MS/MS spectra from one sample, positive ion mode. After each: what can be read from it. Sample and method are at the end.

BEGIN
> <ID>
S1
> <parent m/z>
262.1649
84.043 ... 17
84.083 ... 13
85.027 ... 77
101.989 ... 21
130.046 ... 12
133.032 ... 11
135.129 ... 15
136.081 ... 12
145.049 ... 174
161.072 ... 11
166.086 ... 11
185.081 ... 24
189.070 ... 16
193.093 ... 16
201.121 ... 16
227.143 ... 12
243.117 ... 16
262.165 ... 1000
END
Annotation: Tentative composition C12H24NO5+. A better scan would help confirm this. Estimated probability 0.79. Observed at 1.2 min.
Peaks:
- m/z 84.043 C4H6NO+
- m/z 85.027 C4H5O2+
- m/z 145.049 C6H9O4+
- m/z 166.086 C9H12NO2+ (loss of C3H12O3)
- m/z 185.081 C9H13O4+ (loss of C3H11NO)
- m/z 262.165 precursor

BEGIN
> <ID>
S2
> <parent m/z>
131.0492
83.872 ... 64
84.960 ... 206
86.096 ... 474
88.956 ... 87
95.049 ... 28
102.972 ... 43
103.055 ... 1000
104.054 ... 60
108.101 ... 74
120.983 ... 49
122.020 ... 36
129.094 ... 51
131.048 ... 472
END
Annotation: Mass differences fit CO to 103.055. Observed at 1.2 min.

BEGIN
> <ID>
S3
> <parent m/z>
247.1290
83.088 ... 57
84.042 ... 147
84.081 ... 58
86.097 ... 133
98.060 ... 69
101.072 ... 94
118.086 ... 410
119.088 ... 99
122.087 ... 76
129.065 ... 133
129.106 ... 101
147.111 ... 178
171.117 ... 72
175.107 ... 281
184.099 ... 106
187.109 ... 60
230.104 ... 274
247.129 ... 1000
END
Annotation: Ion C10H19N2O5+, likely [M+H]+ of C10H18N2O5; structure open. Class: Carboxylic acids and derivatives. Estimated probability 0.77. Observed at 1.2 min.
Possible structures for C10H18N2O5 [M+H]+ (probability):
- 2-amino-5-[[(1S)-1-carboxybutyl]amino]-5-oxopentanoic acid, CCCC(NC(=O)CCC(N)C(=O)O)C(=O)O 0.38
- gamma-glutamylvaline, CC(C)C(NC(=O)CCC(N)C(=O)O)C(=O)O 0.26
- not listed 0.36
Peaks:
- m/z 84.081 C5H10N+
- m/z 86.097 C5H12N+
- m/z 98.060 C5H8NO+
- m/z 101.072 C4H9N2O+
- m/z 118.086 C5H12NO2+
- m/z 129.065 C5H9N2O2+
- m/z 147.111 C6H15N2O2+
- m/z 175.107 C7H15N2O3+ (loss of C3H4O2)
- m/z 187.109 C8H15N2O3+ (loss of C2H4O2)
- m/z 230.104 C10H16NO5+ (loss of NH3)
- m/z 247.129 precursor

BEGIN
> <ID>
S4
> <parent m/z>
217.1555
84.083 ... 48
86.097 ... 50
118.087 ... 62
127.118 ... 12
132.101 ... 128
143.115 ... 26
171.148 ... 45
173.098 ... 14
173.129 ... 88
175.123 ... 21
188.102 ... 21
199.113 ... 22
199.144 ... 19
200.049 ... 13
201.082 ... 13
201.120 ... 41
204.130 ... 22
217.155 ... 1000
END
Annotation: Ion C10H21N2O3+, likely [M+H]+ of C10H20N2O3; structure open. A better scan would help confirm this. Estimated probability 0.75. Observed at 1.2 min.
Peaks:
- m/z 86.097 C5H12N+
- m/z 118.087 C5H12NO2+ (loss of C5H9NO)
- m/z 132.101 C6H14NO2+ (loss of C4H7NO)
- m/z 171.148 C9H19N2O+ (loss of CH2O2)
- m/z 173.129 C8H17N2O2+ (loss of C2H4O)
- m/z 199.144 C10H19N2O2+ (loss of H2O)
- m/z 217.155 precursor

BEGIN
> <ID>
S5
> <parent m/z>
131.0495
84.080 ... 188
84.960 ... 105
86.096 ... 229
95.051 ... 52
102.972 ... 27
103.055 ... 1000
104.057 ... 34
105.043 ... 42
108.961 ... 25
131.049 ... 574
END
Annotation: Mass differences fit CO to 103.055. Fragments with one fitting formula: 103.055 C8H7+, 84.080 C5H10N+. Observed at 1.2 min.

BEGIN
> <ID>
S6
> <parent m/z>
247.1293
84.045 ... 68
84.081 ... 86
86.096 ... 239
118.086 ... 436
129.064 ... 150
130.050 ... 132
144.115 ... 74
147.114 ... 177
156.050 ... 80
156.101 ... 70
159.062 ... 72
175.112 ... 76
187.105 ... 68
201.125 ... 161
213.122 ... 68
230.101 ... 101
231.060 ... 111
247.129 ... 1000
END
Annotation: Ion C10H19N2O5+, likely [M+H]+ of C10H18N2O5; structure open. Observed at 1.2 min.

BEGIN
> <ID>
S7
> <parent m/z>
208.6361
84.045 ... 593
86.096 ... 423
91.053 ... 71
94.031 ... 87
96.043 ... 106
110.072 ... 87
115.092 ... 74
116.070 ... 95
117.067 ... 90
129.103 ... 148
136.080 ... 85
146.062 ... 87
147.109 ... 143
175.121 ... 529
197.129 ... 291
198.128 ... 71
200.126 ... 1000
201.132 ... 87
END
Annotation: No annotation. Observed at 1.2 min.

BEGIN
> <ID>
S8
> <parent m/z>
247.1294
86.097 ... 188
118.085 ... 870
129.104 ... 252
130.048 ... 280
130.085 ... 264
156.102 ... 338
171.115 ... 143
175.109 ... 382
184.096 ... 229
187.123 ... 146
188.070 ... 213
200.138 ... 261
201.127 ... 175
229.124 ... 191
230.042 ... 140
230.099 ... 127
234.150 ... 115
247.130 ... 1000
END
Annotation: Ion C10H19N2O5+, likely [M+H]+ of C10H18N2O5; structure open. Estimated probability 0.74. Observed at 1.2 min.
Possible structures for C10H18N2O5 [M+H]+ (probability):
- 2-amino-5-[[(1S)-1-carboxybutyl]amino]-5-oxopentanoic acid, CCCC(NC(=O)CCC(N)C(=O)O)C(=O)O 0.37
- gamma-glutamylvaline, CC(C)C(NC(=O)CCC(N)C(=O)O)C(=O)O 0.24
- not listed 0.39
Peaks:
- m/z 86.097 C5H12N+
- m/z 118.085 C5H12NO2+
- m/z 129.104 C6H13N2O+
- m/z 130.048 C5H8NO3+
- m/z 130.085 C6H12NO2+
- m/z 156.102 C8H14NO2+ (loss of C2H5NO3)
- m/z 175.109 C7H15N2O3+ (loss of C3H4O2)
- m/z 184.096 C9H14NO3+ (loss of CH5NO2)
- m/z 247.130 precursor

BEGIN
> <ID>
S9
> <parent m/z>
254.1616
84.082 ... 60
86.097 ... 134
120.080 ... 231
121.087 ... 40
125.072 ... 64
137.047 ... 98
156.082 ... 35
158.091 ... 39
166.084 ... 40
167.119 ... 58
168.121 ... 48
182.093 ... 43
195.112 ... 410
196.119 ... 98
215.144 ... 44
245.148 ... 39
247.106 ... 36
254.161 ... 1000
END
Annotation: Ion C11H20N5O2+, likely [M+H]+ of C11H19N5O2; structure open. Class: Carboxylic acids and derivatives. A better scan would help confirm this. Estimated probability 0.84. Observed at 1.3 min.
Possible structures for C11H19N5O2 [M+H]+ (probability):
- Verpacamide A, NC(N)=NCCCC1NC(=O)C2CCCN2C1=O 0.41
- not listed 0.59
Peaks:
- m/z 84.082 C5H10N+
- m/z 86.097 C5H12N+
- m/z 120.080 C8H10N+
- m/z 125.072 C6H9N2O+
- m/z 137.047 C5H5N4O+
- m/z 158.091 C6H12N3O2+ (loss of C5H8N2)
- m/z 167.119 C9H15N2O+ (loss of C2H5N3O)
- m/z 182.093 C8H12N3O2+ (loss of C3H8N2)
- m/z 195.112 C10H15N2O2+ (loss of CH5N3)
- m/z 196.119 C8H14N5O+ (loss of C3H6O)
- m/z 254.161 precursor

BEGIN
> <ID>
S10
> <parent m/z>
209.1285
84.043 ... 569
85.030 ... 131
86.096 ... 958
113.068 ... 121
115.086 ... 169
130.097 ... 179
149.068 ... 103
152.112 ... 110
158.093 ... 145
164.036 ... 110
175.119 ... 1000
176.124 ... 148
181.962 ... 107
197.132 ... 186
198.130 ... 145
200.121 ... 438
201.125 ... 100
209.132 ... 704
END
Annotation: Fragments with one fitting formula: 115.086 C5H11N2O+, 86.096 C5H12N+, 85.030 C4H5O2+. Observed at 1.3 min.

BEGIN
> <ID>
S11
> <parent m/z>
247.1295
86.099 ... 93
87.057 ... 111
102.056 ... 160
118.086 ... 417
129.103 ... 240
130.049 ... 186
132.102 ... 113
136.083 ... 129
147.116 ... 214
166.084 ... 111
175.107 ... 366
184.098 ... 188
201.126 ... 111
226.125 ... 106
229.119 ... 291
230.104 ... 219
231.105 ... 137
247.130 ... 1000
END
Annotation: Ion C10H19N2O5+, likely [M+H]+ of C10H18N2O5; structure open. Estimated probability 0.74. Observed at 1.3 min.
Possible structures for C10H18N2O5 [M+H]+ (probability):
- gamma-glutamylvaline, CC(C)C(NC(=O)CCC(N)C(=O)O)C(=O)O 0.21
- 2-amino-5-[[(1S)-1-carboxybutyl]amino]-5-oxopentanoic acid, CCCC(NC(=O)CCC(N)C(=O)O)C(=O)O 0.09
- CC(C)C(N)C(=O)OC(=O)C(N)CCC(=O)O 0.05
- H-glu-val-oh, CC(C)C(NC(=O)C(N)CCC(=O)O)C(=O)O 0.03
- not listed 0.62
Peaks:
- m/z 87.057 C3H7N2O+
- m/z 102.056 C4H8NO2+
- m/z 118.086 C5H12NO2+
- m/z 129.103 C6H13N2O+
- m/z 130.049 C5H8NO3+
- m/z 132.102 C6H14NO2+
- m/z 175.107 C7H15N2O3+ (loss of C3H4O2)
- m/z 184.098 C9H14NO3+ (loss of CH5NO2)
- m/z 229.119 C10H17N2O4+ (loss of H2O)
- m/z 230.104 C10H16NO5+ (loss of NH3)
- m/z 247.130 precursor

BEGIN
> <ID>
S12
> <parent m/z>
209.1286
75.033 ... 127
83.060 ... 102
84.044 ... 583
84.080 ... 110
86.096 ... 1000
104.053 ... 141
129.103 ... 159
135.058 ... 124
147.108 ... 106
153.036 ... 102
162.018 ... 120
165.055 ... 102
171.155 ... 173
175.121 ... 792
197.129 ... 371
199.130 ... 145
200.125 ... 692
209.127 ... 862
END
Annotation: Tentative composition C11H17N2O2+. This spectrum alone may not be enough to confirm it. Estimated probability 0.62. Observed at 1.3 min.
Peaks:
- m/z 83.060 C4H7N2+
- m/z 84.044 C4H6NO+
- m/z 84.080 C5H10N+
- m/z 86.096 C5H12N+
- m/z 129.103 C6H13N2O+ (loss of C5H4O)
- m/z 209.127 precursor

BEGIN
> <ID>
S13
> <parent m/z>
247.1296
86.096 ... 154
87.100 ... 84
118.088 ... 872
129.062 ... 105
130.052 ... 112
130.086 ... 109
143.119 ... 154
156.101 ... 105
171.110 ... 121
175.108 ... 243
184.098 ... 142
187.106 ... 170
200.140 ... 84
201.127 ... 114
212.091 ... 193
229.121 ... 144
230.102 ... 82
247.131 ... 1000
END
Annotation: Tentative composition C10H19N2O5+. Estimated probability 0.59. Observed at 1.3 min.
Possible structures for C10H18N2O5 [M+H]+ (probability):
- gamma-glutamylvaline, CC(C)C(NC(=O)CCC(N)C(=O)O)C(=O)O 0.38
- not listed 0.62
Peaks:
- m/z 86.096 C5H12N+
- m/z 118.088 C5H12NO2+
- m/z 130.086 C6H12NO2+
- m/z 143.119 C7H15N2O+
- m/z 156.101 C8H14NO2+ (loss of C2H5NO3)
- m/z 175.108 C7H15N2O3+ (loss of C3H4O2)
- m/z 184.098 C9H14NO3+ (loss of CH5NO2)
- m/z 187.106 C8H15N2O3+ (loss of C2H4O2)
- m/z 212.091 C10H14NO4+ (loss of H2O + NH3)
- m/z 230.102 C10H16NO5+ (loss of NH3)
- m/z 247.131 precursor

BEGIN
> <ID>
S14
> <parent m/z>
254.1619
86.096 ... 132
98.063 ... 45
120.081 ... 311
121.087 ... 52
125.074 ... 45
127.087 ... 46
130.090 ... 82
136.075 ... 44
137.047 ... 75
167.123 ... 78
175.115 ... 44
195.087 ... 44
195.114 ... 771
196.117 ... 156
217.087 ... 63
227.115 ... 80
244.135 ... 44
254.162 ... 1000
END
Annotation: Ion C11H20N5O2+, likely [M+H]+ of C11H19N5O2; structure open. A better scan would help confirm this. Estimated probability 0.85. Observed at 1.3 min.
Possible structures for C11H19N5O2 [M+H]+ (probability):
- Verpacamide A, NC(N)=NCCCC1NC(=O)C2CCCN2C1=O 0.41
- not listed 0.59
Peaks:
- m/z 86.096 C5H12N+
- m/z 120.081 C8H10N+
- m/z 127.087 C6H11N2O+
- m/z 136.075 C8H10NO+
- m/z 195.087 C8H11N4O2+ (loss of C3H9N)
- m/z 195.114 C10H15N2O2+ (loss of CH5N3)
- m/z 254.162 precursor

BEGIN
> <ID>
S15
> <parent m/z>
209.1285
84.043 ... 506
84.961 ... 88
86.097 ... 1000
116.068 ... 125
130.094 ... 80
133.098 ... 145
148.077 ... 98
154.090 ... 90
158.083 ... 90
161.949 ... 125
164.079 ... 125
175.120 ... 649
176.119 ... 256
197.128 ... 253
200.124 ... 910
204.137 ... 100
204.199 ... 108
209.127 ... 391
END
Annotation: Fragments with one fitting formula: 86.097 C5H12N+. Observed at 1.3 min.

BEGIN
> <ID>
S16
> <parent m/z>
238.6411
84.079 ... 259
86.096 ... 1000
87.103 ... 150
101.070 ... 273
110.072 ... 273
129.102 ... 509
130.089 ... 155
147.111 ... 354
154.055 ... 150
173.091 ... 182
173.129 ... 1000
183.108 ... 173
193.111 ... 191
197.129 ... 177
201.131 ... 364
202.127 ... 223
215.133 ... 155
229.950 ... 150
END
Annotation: No annotation. Observed at 1.3 min.

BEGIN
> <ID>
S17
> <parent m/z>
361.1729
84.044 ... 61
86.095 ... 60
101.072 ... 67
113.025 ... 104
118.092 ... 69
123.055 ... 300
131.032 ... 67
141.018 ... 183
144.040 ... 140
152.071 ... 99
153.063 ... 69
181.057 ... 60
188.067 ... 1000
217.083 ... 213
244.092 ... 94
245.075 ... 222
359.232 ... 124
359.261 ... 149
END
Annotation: Fragments with one fitting formula: 113.025 C5H5O3+, 101.072 C4H9N2O+, 86.095 C5H12N+. Observed at 1.3 min.

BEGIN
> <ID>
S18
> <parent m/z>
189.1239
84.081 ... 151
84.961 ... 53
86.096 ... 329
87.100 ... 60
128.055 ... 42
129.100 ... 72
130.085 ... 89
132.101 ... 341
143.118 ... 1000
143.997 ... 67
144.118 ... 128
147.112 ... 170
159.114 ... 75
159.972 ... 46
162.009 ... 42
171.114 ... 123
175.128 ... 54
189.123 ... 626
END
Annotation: [M+H]+ of C8H16N2O3; probably Gly-Leu, CC(C)CC(NC(=O)CN)C(=O)O or a near isomer. Estimated probability 0.76. Observed at 1.3 min.
Possible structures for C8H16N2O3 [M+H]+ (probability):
- Gly-Leu, CC(C)CC(NC(=O)CN)C(=O)O 0.76
- Gly-Ile, CCC(C)C(NC(=O)CN)C(=O)O 0.04
- not listed 0.20
Peaks:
- m/z 84.081 C5H10N+
- m/z 86.096 C5H12N+
- m/z 130.085 C6H12NO2+ (loss of C2H5NO)
- m/z 132.101 C6H14NO2+ (loss of C2H3NO)
- m/z 143.118 C7H15N2O+ (loss of CH2O2)
- m/z 147.112 C6H15N2O2+ (loss of C2H2O)
- m/z 159.114 C7H15N2O2+ (loss of CH2O)
- m/z 171.114 C8H15N2O2+ (loss of H2O)
- m/z 189.123 precursor

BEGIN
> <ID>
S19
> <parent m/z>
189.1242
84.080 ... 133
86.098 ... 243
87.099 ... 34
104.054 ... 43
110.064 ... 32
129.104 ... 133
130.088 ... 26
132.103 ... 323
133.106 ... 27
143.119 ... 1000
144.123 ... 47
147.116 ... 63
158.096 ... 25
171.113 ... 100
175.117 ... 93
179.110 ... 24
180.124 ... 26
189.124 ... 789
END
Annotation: [M+H]+ of C8H16N2O3; probably Gly-Leu, CC(C)CC(NC(=O)CN)C(=O)O or a near isomer. Estimated probability 0.78. Observed at 1.4 min.
Possible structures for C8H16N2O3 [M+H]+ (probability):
- Gly-Leu, CC(C)CC(NC(=O)CN)C(=O)O 0.78
- Gly-Ile, CCC(C)C(NC(=O)CN)C(=O)O 0.04
- not listed 0.18
Peaks:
- m/z 84.080 C5H10N+
- m/z 86.098 C5H12N+
- m/z 129.104 C6H13N2O+ (loss of C2H4O2)
- m/z 132.103 C6H14NO2+ (loss of C2H3NO)
- m/z 143.119 C7H15N2O+ (loss of CH2O2)
- m/z 171.113 C8H15N2O2+ (loss of H2O)
- m/z 189.124 precursor

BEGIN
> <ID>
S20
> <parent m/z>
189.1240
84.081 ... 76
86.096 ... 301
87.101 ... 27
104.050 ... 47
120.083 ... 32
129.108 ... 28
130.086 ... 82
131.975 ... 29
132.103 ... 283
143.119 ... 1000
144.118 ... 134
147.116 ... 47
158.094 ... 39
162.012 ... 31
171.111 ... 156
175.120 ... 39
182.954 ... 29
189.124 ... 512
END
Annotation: [M+H]+ of C8H16N2O3; probably Gly-Leu, CC(C)CC(NC(=O)CN)C(=O)O or a near isomer. Estimated probability 0.78. Observed at 1.4 min.
Possible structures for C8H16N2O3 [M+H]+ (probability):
- Gly-Leu, CC(C)CC(NC(=O)CN)C(=O)O 0.78
- Gly-Ile, CCC(C)C(NC(=O)CN)C(=O)O 0.04
- not listed 0.18
Peaks:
- m/z 84.081 C5H10N+
- m/z 86.096 C5H12N+
- m/z 104.050 C7H6N+ (loss of CH11NO3)
- m/z 130.086 C6H12NO2+ (loss of C2H5NO)
- m/z 132.103 C6H14NO2+ (loss of C2H3NO)
- m/z 143.119 C7H15N2O+ (loss of CH2O2)
- m/z 171.111 C8H15N2O2+ (loss of H2O)
- m/z 189.124 precursor

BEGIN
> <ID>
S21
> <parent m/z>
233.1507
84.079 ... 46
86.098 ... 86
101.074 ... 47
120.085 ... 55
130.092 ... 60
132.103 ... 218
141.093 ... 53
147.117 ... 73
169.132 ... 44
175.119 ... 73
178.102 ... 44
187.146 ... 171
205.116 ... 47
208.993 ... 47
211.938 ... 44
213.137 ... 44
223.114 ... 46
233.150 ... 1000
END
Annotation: Ion C10H21N2O4+, likely [M+H]+ of C10H20N2O4; structure open. Observed at 1.4 min.

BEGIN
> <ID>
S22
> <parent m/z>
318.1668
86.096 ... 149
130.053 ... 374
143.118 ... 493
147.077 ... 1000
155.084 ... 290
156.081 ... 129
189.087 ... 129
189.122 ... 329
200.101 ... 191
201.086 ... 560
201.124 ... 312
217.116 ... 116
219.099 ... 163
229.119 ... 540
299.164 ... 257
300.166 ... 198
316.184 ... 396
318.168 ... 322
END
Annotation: Tentative composition C13H24N3O6+. A better scan would help confirm this. Estimated probability 0.81. Observed at 1.4 min.
Possible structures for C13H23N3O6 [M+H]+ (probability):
- Val-Glu-Ala, CC(NC(=O)C(CCC(=O)O)NC(=O)C(N)C(C)C)C(=O)O 0.14
- not listed 0.86
Peaks:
- m/z 86.096 C5H12N+
- m/z 143.118 C7H15N2O+
- m/z 147.077 C5H11N2O3+
- m/z 155.084 C12H11+
- m/z 156.081 C11H10N+
- m/z 189.087 C7H13N2O4+
- m/z 189.122 C8H17N2O3+
- m/z 200.101 C8H14N3O3+
- m/z 201.086 C8H13N2O4+
- m/z 201.124 C9H17N2O3+
- m/z 217.116 C9H17N2O4+
- m/z 219.099 C8H15N2O5+ (loss of C5H9NO)
- m/z 229.119 C10H17N2O4+ (loss of C3H7NO2)
- m/z 318.168 precursor

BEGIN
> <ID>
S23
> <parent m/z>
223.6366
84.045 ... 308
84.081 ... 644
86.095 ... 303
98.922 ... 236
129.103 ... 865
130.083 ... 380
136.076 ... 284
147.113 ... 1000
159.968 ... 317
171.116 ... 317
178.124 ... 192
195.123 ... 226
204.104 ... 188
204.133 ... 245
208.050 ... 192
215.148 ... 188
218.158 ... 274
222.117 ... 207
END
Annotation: Unassigned. Observed at 1.4 min.

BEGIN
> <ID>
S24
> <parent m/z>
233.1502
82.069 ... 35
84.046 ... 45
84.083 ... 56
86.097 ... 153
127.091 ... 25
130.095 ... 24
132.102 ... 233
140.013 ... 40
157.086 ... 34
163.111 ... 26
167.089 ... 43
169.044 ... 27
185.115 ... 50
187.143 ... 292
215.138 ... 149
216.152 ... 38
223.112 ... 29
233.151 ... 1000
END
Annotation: Ion C10H21N2O4+, likely [M+H]+ of C10H20N2O4; structure open. Estimated probability 0.86. Observed at 1.4 min.
Possible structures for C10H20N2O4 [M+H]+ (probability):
- 2-[(3-amino-2-hydroxybutanoyl)amino]-4-methylpentanoic acid, CC(C)CC(NC(=O)C(O)C(C)N)C(=O)O 0.06
- Threonylleucine, CC(C)CC(NC(=O)C(N)C(C)O)C(=O)O 0.05
- not listed 0.89
Peaks:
- m/z 86.097 C5H12N+
- m/z 132.102 C6H14NO2+
- m/z 157.086 C8H13O3+ (loss of C2H8N2O)
- m/z 187.143 C9H19N2O2+ (loss of CH2O2)
- m/z 215.138 C10H19N2O3+ (loss of H2O)
- m/z 233.151 precursor

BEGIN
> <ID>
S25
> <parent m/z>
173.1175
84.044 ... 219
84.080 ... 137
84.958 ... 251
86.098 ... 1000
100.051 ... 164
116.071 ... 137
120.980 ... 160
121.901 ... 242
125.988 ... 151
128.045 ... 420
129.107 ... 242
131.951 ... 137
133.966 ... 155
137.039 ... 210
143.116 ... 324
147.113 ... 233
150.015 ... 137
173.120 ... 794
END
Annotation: Fragments with one fitting formula: 116.071 C5H10NO2+. Observed at 1.4 min.

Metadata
Sample origin: Mus musculus
Mass spectrometer: maXis
Preparation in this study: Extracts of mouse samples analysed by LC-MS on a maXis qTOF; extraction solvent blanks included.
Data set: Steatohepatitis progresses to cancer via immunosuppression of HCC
